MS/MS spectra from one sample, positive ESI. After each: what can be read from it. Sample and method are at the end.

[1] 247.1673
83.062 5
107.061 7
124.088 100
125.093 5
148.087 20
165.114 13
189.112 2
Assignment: Ion formula probably C12H19N6+. Retention time: 717 s.
Peak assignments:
- m/z 165.114 C8H13N4+ loss of C4H6N2
- m/z 148.087 C8H10N3+ loss of C4H9N3
- m/z 124.088 C6H10N3+
- m/z 107.061 C6H7N2+
- m/z 83.062 C4H7N2+

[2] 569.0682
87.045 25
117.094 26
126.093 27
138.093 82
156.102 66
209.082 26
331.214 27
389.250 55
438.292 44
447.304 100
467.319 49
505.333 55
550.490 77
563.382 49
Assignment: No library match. No formula scored well. Small ions: 126.093 C7H12NO+, 87.045 C4H7O2+. Retention time: 597 s.

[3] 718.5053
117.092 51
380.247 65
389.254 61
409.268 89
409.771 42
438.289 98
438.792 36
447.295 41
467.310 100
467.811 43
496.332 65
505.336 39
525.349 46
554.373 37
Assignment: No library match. Ranked ion formulas (unconfirmed): C38H73NO9P+ (score 0.14, explains 82%). Retention time: 707 s.

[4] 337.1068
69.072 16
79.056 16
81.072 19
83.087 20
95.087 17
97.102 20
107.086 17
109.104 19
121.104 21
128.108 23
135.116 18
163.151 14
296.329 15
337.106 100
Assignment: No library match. No formula scored well. Small ions: 107.086 C8H11+, 97.102 C7H13+, 95.087 C7H11+, 83.087 C6H11+, 81.072 C6H9+, 79.056 C6H7+, 69.072 C5H9+. Retention time: 648 s.

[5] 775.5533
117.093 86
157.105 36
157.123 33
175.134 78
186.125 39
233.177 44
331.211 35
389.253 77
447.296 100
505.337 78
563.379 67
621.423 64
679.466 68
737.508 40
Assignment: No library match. No formula scored well. Retention time: 568 s.

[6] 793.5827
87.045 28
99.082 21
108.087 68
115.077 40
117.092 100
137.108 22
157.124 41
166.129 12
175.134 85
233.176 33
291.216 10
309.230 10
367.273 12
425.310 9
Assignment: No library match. No formula scored well. Small ions: 87.045 C4H7O2+. Retention time: 580 s.

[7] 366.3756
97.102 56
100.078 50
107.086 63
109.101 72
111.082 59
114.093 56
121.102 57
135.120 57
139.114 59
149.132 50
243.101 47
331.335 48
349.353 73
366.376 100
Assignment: Composition C24H48NO+; not identified further. Likely class: Fatty Acyls. Retention time: 590 s.
Peak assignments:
- m/z 366.376 precursor
- m/z 331.335 C24H43+ loss of H2O + NH3
- m/z 149.132 C11H17+
- m/z 121.102 C9H13+
- m/z 114.093 C6H12NO+
- m/z 111.082 C7H11O+
- m/z 109.101 C8H13+
- m/z 107.086 C8H11+
- m/z 100.078 C5H10NO+
- m/z 97.102 C7H13+

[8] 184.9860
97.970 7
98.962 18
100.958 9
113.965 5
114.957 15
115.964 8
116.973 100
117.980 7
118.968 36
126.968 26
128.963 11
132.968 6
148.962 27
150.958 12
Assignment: Reads as inorganic or metal-containing ion. Retention time: 732 s.

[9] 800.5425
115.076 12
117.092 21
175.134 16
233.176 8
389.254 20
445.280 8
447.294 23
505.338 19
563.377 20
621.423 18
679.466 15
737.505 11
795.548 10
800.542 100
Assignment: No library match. No formula scored well. Retention time: 585 s.

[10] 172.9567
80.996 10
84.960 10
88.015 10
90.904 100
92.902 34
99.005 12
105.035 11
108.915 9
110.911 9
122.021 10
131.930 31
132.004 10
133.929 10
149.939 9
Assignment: Reads as inorganic or metal-containing ion. Retention time: 745 s.

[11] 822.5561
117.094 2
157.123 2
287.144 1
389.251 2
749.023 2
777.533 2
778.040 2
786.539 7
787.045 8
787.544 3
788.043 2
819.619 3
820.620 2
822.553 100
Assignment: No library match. No formula scored well. Mass differences fit 2 H2O to 786.539, CH3NO to 777.533. Retention time: 572 s.

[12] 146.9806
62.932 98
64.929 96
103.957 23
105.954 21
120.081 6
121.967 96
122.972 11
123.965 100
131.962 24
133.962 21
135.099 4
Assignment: Reads as inorganic or metal-containing ion. Retention time: 725 s.

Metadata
Instrument: maXis
This injection: material: swab
Study: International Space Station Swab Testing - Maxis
